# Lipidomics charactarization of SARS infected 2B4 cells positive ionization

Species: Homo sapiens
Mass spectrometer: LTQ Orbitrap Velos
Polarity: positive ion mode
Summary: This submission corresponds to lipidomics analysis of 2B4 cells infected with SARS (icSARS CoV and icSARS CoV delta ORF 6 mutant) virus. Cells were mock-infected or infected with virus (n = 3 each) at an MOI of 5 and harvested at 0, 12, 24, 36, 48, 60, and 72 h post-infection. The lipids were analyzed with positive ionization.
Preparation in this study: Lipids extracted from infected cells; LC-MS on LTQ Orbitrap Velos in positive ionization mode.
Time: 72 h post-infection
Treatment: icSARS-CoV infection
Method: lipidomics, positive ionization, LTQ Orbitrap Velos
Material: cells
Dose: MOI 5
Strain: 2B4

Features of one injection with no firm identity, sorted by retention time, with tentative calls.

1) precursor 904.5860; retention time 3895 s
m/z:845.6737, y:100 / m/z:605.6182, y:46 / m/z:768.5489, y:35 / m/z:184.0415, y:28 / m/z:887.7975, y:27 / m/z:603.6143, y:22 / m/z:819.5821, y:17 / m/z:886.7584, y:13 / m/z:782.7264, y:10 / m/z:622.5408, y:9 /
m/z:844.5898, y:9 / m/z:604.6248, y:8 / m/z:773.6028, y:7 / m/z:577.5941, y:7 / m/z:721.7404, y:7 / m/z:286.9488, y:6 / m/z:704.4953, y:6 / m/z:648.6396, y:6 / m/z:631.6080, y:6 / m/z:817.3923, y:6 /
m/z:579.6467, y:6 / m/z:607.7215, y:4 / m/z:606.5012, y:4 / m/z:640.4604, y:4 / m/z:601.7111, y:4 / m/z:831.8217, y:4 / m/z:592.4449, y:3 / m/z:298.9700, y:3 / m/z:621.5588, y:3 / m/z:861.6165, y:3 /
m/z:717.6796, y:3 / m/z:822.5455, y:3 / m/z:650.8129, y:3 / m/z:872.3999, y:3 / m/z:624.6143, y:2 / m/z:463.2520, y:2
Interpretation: Best ion formula, uncertain: C47H87NO13P+.

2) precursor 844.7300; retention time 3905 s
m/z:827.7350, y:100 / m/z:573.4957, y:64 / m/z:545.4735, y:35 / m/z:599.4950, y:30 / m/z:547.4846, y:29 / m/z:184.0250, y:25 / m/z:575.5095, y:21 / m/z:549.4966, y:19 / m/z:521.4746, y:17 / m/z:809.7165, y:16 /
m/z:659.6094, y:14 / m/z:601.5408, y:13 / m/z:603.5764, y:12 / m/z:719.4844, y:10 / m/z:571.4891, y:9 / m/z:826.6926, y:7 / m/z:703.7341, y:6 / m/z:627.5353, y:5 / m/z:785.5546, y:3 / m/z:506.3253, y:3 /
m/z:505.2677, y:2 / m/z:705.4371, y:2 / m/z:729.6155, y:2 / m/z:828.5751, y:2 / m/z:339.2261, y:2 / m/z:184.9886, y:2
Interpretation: Best ion formula, uncertain: C53H98NO6+. A better scan would help confirm this. Estimated probability 0.69.
Fragment ions: 545.4735: C32H65O6+; 571.4891: C34H67O6+; 601.5408: C39H71NO3+•; 827.7350: C53H97NO5+•

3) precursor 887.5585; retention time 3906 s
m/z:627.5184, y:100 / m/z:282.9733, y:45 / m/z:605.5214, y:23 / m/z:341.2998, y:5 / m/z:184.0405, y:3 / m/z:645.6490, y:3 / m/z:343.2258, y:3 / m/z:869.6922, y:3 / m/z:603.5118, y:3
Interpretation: Likely formula C45H85O13P ([M+Na]+, ion C45H85NaO13P+). Likely class: Glycerophospholipids. A better scan would help confirm this. Estimated probability 0.92.

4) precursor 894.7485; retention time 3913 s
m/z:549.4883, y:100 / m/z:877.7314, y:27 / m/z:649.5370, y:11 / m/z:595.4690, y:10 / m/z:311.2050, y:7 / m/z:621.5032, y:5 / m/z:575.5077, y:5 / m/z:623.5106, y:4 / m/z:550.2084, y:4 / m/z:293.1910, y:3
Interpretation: Composition C57H100NO6+; not identified further. Likely class: Glycerolipids. A better scan would help confirm this. Estimated probability 0.96.
Fragment ions: 549.4883: C38H63NO+•; 595.4690: C39H63O4+; 621.5032: C38H69O6+; 649.5370: C40H73O6+

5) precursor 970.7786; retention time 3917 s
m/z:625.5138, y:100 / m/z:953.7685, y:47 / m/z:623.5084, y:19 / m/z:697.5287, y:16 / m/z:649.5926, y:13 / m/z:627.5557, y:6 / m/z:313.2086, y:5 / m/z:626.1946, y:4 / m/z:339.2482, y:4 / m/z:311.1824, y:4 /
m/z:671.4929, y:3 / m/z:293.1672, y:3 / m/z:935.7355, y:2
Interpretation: Likely formula C63H100O6 ([M+NH4]+, ion C63H104NO6+). Likely class: Glycerolipids. A better scan would help confirm this. Estimated probability 0.93.
Fragment ions: 623.5084: C37H69NO6+•; 625.5138: C41H69O4+

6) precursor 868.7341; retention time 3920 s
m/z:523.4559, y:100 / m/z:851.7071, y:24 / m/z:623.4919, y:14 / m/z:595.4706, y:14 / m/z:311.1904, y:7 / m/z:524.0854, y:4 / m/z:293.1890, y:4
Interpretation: Best ion formula, uncertain: C55H98NO6+. Estimated probability 0.89.
Fragment ions: 293.1890: C21H25O+; 595.4706: C39H63O4+; 851.7071: C55H95O6+

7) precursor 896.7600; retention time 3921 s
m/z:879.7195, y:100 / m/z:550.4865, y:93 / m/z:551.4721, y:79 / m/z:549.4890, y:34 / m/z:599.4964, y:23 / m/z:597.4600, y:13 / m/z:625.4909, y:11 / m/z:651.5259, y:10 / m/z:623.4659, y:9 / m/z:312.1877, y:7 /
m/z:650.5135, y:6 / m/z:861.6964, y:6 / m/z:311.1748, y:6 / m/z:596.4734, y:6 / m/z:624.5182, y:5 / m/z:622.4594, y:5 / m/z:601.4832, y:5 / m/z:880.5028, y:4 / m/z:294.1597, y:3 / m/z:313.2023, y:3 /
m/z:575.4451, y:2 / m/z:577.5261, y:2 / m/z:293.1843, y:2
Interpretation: Best ion formula, uncertain: C57H102NO6+. A better scan would help confirm this.

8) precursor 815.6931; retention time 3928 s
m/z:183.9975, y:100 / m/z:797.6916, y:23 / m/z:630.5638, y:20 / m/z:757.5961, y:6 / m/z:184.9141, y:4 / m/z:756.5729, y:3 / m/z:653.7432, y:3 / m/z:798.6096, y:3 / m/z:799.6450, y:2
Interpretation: Best ion formula, uncertain: C47H96N2O6P+. Much of the strong signal is not assigned to this ion.

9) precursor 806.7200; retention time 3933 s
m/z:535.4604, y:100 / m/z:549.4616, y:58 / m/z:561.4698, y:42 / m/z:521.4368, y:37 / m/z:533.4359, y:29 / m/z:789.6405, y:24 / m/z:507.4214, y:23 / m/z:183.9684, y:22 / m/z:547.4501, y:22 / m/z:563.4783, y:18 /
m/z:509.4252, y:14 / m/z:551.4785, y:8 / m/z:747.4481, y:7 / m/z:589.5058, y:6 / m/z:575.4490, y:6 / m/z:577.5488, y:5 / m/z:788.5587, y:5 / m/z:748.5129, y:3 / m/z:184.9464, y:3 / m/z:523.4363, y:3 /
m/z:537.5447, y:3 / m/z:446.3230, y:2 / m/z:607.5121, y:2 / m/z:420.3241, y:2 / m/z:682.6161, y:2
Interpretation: Best ion formula, uncertain: C50H96NO6+. Much of the strong signal is not assigned to this ion.

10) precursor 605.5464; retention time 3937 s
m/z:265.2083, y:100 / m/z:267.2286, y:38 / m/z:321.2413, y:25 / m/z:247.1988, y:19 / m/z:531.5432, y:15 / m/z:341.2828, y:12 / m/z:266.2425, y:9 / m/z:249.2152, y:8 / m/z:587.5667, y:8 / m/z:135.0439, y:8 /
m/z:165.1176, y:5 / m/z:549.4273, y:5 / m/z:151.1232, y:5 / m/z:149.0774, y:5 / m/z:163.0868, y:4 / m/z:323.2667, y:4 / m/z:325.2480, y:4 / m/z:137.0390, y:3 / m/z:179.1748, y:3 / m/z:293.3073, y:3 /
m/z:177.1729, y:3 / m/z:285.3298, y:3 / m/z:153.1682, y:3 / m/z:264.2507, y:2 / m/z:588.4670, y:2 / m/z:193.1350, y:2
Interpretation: Best ion formula, uncertain: C39H73O4+. A better scan would help confirm this.

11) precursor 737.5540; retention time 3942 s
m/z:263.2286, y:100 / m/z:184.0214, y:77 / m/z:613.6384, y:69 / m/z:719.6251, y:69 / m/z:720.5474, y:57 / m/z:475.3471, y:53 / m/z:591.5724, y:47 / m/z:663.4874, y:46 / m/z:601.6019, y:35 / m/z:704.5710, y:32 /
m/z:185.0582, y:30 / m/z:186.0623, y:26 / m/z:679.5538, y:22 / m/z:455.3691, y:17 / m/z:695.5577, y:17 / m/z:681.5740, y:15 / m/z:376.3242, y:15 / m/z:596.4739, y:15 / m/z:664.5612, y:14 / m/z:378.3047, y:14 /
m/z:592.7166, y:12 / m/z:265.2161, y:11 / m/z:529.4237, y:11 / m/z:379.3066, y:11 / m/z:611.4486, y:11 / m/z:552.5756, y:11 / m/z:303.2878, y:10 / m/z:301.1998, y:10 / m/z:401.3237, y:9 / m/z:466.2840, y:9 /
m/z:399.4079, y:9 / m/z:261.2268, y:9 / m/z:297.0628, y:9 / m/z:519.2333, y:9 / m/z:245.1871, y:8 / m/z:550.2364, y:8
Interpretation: Best ion formula, uncertain: C42H78N2O6P+. A better scan would help confirm this.

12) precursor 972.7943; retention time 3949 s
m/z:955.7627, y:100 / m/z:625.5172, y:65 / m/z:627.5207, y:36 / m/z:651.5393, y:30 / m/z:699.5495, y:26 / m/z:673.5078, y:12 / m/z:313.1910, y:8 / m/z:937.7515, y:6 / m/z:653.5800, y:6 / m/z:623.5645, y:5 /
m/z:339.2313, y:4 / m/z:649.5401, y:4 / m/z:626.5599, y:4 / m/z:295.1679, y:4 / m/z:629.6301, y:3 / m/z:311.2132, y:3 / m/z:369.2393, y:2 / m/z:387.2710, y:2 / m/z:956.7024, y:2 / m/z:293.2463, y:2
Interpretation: Best ion formula, uncertain: C63H106NO6+. Estimated probability 0.82.
Fragment ions: 339.2313: C23H31O2+; 625.5172: C41H69O4+; 627.5207: C40H69NO4+•; 651.5393: C39H73NO6+•; 699.5495: C44H75O6+

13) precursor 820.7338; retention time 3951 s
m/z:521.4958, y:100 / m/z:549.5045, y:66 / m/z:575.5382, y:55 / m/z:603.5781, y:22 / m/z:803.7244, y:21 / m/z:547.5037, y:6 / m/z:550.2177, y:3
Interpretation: Composition C51H98NO6+; not identified further. A better scan would help confirm this.

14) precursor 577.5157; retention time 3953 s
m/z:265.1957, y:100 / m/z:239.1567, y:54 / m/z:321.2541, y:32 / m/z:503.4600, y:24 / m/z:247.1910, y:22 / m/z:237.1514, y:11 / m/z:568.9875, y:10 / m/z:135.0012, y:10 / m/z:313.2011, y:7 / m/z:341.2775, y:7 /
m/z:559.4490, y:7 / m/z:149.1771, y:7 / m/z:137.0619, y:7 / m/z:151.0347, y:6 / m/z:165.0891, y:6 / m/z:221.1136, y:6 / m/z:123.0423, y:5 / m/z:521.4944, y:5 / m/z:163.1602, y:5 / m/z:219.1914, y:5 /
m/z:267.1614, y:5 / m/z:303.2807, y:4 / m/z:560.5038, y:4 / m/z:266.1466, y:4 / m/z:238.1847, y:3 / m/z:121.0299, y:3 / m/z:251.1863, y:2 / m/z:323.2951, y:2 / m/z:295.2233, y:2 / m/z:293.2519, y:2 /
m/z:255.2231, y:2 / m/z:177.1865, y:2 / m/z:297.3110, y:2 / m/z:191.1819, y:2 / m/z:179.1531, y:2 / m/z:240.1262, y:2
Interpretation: Composition C37H69O4+; not identified further. A better scan would help confirm this.

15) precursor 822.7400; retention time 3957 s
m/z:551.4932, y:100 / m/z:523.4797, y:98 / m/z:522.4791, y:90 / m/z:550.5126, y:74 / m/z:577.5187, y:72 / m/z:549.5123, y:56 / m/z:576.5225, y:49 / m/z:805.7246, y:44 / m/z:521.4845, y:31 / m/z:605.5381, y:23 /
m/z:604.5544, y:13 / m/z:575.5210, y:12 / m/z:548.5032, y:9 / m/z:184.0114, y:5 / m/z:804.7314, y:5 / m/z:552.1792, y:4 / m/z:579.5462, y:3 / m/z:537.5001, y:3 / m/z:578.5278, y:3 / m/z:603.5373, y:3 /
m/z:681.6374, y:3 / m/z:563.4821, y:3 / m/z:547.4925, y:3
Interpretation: Best ion formula, uncertain: C51H98NO6+. What was isolated is the M+2 isotope of that ion.

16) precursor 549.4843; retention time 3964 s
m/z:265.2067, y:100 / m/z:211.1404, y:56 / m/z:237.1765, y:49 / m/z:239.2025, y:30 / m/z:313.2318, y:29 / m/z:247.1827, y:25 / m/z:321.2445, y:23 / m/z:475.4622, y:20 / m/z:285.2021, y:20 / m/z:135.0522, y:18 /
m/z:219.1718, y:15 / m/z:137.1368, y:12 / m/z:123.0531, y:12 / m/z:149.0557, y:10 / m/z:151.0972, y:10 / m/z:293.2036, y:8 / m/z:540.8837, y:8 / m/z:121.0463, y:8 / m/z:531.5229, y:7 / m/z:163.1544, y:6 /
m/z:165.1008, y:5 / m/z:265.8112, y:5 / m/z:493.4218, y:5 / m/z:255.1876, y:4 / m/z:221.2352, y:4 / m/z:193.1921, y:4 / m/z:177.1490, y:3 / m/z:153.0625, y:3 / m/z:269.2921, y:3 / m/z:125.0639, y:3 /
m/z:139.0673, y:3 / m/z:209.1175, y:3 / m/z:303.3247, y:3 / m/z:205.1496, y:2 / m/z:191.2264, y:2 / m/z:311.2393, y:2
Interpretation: Composition C35H65O4+; not identified further. A better scan would help confirm this.
